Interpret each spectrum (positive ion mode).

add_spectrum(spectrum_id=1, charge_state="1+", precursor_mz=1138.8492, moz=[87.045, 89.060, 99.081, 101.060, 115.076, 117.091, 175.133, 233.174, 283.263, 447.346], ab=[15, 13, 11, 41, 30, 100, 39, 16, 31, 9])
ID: Main product ions: 117.091 C6H13O2+, 101.060 C5H9O2+. Tentatively CC(O)COC(C)COC(C)COC(C)COC(C)COC(C)COC(C)COC(C)COC(C)COC(C)COC(C)COC(C)COC(C)COC(C)COC(C)COC(C)COC(C)COC(C)COC(C)CO (C57H116O20, [M+NH4]+). (p = 0.60). Eluted at 340 s.
Ranked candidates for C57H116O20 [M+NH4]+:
- CC(O)COC(C)COC(C)COC(C)COC(C)COC(C)COC(C)COC(C)COC(C)COC(C)COC(C)COC(C)COC(C)COC(C)COC(C)COC(C)COC(C)COC(C)COC(C)CO 0.60
- none of these 0.40

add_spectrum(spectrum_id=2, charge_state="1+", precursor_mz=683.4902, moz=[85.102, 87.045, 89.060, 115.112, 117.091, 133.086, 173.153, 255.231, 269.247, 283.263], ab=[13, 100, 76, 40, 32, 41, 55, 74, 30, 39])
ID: Fragments with one fitting formula: 89.060 C4H9O2+, 87.045 C4H7O2+, 85.102 C6H13+. Possible markers: 89.060 (polyethylene glycol unit). No confident formula. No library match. Eluted at 341 s.

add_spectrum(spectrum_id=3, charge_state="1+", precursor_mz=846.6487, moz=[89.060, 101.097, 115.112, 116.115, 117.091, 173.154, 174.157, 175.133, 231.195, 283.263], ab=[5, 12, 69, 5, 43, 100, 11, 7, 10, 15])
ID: Fragments: 173.154 C10H21O2+, 117.091 C6H13O2+, 115.112 C7H15O+. Ion C43H92NO14+, likely [M+NH4]+ of C43H88O14; structure open. Likely class: Organooxygen compounds. (p = 0.83). Eluted at 347 s.
Ranked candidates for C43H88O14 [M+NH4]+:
- CCCCOCC(C)OCC(C)OCC(C)OCC(C)OCC(C)OCC(C)OCC(C)OCC(C)OCC(C)OCC(C)OCC(C)OCC(C)OCC(C)O (in silico) 0.17
- CCCCOC(C)COC(C)COC(C)COC(C)COC(C)COC(C)COC(C)COC(C)COC(C)COC(C)COC(C)COC(C)COC(C)CO 0.09
- none of these 0.74

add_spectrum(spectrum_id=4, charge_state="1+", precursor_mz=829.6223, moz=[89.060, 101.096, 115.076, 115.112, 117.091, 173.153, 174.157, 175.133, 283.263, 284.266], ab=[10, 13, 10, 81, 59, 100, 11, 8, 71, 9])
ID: Best ion formula, uncertain: C43H89O14+. Another ion of the same compound would help confirm this. (p = 0.73). Eluted at 347 s.

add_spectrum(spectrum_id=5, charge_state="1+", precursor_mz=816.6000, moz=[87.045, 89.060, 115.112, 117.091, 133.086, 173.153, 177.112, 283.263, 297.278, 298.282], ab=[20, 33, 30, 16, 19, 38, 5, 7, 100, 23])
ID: Main product ions: 297.278 C19H37O2+, 173.153 C10H21O2+, 117.091 C6H13O2+, 115.112 C7H15O+, 89.060 C4H9O2+, 87.045 C4H7O2+. Ion C41H86NO14+, likely [M+NH4]+ of C41H82O14; structure open. (p = 0.86). Eluted at 348 s.
Ranked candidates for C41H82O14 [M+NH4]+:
- CCCCCCCCCCCCCCCCC(=O)OCCOCCOCCOCCOCCOCCOCCOCCOCCOCCOCCOCCO (in silico) 0.19
- none of these 0.81

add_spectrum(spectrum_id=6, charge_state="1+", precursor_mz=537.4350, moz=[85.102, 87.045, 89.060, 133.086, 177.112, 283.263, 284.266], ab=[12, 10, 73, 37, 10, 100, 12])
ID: Best ion formula, uncertain: C29H61O8+. Another ion of the same compound would help confirm this. (p = 0.75). Eluted at 349 s.

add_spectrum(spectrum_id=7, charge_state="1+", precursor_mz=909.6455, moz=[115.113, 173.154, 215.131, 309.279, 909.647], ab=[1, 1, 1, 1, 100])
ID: Ion C46H94NaO15+, likely [M+Na]+ of C46H94O15; structure open. Another ion of the same compound would help confirm this. (p = 0.70). Eluted at 351 s.

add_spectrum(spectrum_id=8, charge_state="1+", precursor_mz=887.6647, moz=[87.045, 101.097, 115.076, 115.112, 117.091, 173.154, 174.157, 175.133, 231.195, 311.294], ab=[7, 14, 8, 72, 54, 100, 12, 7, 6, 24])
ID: Fragment formulas: 311.294 C20H39O2+, 173.154 C10H21O2+, 117.091 C6H13O2+, 115.112 C7H15O+. Best ion formula, uncertain: C46H95O15+. (p = 0.61). Eluted at 352 s.
Ranked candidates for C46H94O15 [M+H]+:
- CCCCOCC(C)OCC(C)OCC(C)OCC(C)OCC(C)OCC(C)OCC(C)OCC(C)OCC(C)OCC(C)OCC(C)OCC(C)OCC(C)OCC(C)O 0.18
- CCCCOC(C)COC(C)COC(C)COC(C)COC(C)COC(C)COC(C)COC(C)COC(C)COC(C)COC(C)COC(C)COC(C)COC(C)CO 0.12
- none of these 0.70

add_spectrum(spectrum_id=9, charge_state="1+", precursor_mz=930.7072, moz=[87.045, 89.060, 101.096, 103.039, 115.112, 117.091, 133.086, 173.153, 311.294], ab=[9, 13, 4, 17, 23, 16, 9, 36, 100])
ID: Fragments with one fitting formula: 103.039 C4H7O3+, 89.060 C4H9O2+, 87.045 C4H7O2+. No confident formula. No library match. Eluted at 352 s.

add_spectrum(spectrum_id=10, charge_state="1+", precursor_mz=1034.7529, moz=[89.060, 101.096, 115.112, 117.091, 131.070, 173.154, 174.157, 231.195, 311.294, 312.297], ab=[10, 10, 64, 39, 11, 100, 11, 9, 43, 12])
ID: Fragments with one fitting formula: 89.060 C4H9O2+. No confident formula. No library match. Eluted at 354 s.

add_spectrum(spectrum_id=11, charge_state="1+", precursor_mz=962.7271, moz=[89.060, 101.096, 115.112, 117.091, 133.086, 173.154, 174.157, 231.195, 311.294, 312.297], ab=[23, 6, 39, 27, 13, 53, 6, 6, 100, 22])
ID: Fragments with one fitting formula: 89.060 C4H9O2+. Possible markers: 89.060 (polyethylene glycol unit). No confident formula. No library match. Eluted at 355 s.

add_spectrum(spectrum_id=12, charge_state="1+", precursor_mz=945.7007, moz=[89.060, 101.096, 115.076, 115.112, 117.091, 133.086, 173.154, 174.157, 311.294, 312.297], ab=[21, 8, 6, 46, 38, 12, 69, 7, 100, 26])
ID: Fragments with one fitting formula: 89.060 C4H9O2+. Possible markers: 89.060 (polyethylene glycol unit). No confident formula. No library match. Eluted at 355 s.

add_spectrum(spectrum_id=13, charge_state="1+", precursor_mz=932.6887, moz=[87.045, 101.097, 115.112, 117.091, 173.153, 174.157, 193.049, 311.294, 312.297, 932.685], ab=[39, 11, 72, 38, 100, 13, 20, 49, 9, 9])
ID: Fragments with one fitting formula: 87.045 C4H7O2+. No confident formula. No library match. Eluted at 357 s.

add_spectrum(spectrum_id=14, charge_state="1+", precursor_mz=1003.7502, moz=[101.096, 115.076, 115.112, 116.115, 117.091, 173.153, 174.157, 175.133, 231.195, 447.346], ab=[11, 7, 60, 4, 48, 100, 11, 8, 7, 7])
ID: Best ion formula, uncertain: C52H107O17+. Another ion of the same compound would help confirm this. (p = 0.51). Eluted at 362 s.

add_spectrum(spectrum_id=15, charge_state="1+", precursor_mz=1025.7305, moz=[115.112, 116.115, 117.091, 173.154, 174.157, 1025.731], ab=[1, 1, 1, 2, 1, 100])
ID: Ion C52H106NaO17+, likely [M+Na]+ of C52H106O17; structure open. Another ion of the same compound would help confirm this. (p = 0.71). Eluted at 362 s.

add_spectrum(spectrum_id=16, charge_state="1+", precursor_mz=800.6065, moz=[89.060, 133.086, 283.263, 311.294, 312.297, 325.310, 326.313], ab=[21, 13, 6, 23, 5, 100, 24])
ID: Peaks explained: 325.310 C21H41O2+, 311.294 C20H39O2+, 283.263 C18H35O2+, 89.060 C4H9O2+. Ion C41H86NO13+, likely [M+NH4]+ of C41H82O13; structure open. (p = 0.87). Eluted at 364 s.

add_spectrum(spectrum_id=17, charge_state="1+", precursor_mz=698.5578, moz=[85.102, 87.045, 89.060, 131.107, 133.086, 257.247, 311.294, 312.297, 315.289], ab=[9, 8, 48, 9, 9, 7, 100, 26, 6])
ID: Formula candidates: C40H76NO8+, score 0.54. If right, neutral C40H75NO8, [M+H]+. Assuming C40H76NO8+: fragment formulas: 311.294 C20H39O2+, 131.107 C7H15O2+, 87.045 C4H7O2+, 85.102 C6H13+. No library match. Eluted at 367 s.

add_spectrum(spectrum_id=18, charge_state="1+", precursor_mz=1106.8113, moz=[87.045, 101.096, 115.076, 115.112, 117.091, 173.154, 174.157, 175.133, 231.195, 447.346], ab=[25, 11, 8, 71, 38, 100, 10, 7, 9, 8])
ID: Fragments with one fitting formula: 87.045 C4H7O2+. No confident formula. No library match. Eluted at 375 s.

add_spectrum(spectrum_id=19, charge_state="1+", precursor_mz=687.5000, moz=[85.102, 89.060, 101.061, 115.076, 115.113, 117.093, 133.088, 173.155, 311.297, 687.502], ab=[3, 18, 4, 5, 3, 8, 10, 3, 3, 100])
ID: Ion C36H72NaO10+, likely [M+Na]+ of C36H72O10; structure open. Another ion of the same compound would help confirm this. (p = 0.89). Eluted at 377 s.

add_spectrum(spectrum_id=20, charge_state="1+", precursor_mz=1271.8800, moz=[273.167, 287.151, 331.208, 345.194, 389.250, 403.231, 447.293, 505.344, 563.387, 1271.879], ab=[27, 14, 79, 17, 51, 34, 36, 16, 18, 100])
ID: No confident formula. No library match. Eluted at 381 s.

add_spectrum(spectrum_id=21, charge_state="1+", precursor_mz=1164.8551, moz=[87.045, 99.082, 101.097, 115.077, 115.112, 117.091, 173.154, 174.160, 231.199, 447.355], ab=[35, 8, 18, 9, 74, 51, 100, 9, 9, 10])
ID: Fragments with one fitting formula: 115.077 C6H11O2+, 87.045 C4H7O2+. No confident formula. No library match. Eluted at 384 s.

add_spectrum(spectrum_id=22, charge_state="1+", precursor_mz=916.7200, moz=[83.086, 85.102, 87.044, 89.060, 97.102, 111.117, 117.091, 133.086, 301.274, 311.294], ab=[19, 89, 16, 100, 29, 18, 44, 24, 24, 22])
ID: Fragments with one fitting formula: 111.117 C8H15+, 97.102 C7H13+, 89.060 C4H9O2+, 85.102 C6H13+, 83.086 C6H11+. Possible markers: 89.060 (polyethylene glycol unit). No confident formula. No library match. Eluted at 388 s.

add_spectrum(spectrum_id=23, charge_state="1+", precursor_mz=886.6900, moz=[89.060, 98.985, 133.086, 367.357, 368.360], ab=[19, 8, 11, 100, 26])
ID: Main product ions: 367.357 C24H47O2+, 89.060 C4H9O2+. Ion C46H96NO14+, likely [M+NH4]+ of C46H92O14; structure open. (p = 0.89). Eluted at 397 s.
Ranked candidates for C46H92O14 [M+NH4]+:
- CCCCCCCCCCCCCCCCCCCCCC(=O)OCCOCCOCCOCCOCCOCCOCCOCCOCCOCCOCCOCCO (in silico) 0.19
- none of these 0.81

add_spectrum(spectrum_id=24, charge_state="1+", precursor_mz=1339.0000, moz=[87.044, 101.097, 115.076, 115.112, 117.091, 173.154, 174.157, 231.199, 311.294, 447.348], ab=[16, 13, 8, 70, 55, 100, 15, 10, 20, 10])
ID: Fragments with one fitting formula: 87.044 C4H7O2+. No confident formula. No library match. Eluted at 407 s.

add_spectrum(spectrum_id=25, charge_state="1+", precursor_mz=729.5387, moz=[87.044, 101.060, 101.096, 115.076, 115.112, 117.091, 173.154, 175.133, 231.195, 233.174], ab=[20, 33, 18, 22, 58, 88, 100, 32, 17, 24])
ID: Fragments with one fitting formula: 87.044 C4H7O2+. No confident formula. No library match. Eluted at 429 s.

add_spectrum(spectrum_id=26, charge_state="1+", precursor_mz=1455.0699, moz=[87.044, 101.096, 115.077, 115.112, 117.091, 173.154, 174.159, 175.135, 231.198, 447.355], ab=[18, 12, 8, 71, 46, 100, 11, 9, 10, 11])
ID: Fragments with one fitting formula: 87.044 C4H7O2+. No confident formula. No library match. Eluted at 437 s.

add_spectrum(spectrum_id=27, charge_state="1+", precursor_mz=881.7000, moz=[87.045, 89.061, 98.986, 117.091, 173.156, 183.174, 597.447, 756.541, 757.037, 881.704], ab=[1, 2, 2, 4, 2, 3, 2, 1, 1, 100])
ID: Fragments with one fitting formula: 89.061 C4H9O2+, 87.045 C4H7O2+. Possible markers: 89.061 (polyethylene glycol unit). No confident formula. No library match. Eluted at 456 s.

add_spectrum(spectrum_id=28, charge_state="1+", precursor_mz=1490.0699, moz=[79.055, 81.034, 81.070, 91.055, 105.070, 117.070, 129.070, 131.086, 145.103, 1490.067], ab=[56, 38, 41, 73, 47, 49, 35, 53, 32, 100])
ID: Fragments with one fitting formula: 131.086 C10H11+, 117.070 C9H9+, 105.070 C8H9+, 91.055 C7H7+, 79.055 C6H7+. Possible markers: 91.055 (benzyl or tropylium). No confident formula. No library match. Eluted at 464 s.

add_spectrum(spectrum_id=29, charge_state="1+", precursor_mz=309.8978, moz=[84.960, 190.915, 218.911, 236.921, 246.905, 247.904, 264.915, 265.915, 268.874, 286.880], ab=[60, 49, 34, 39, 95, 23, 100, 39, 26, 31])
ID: Likely inorganic or metal-containing ion. (p = 0.80). Eluted at 471 s.

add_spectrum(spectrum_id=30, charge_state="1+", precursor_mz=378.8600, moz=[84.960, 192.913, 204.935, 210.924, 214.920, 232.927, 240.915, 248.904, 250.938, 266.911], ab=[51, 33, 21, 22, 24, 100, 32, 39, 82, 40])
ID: Likely inorganic or metal-containing ion. (p = 0.80). Eluted at 475 s.

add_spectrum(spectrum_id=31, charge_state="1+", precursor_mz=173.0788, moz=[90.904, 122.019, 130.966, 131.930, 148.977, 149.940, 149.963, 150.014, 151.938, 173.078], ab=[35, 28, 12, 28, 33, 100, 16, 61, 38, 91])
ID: Best ion formula, uncertain: C6H14NaO4+. The call may need more than this one scan. Much of the strong signal is not assigned to this ion. Eluted at 494 s.

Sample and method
Sample origin: Homo sapiens
Instrument: Q Exactive
Study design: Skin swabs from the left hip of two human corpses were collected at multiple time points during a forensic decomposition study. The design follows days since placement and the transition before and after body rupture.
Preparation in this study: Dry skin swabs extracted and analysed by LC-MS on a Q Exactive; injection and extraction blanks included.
Time: 2 days since placement
Material: skin swab, left hip (dry swab)
Clinical group: pre rupture
Project: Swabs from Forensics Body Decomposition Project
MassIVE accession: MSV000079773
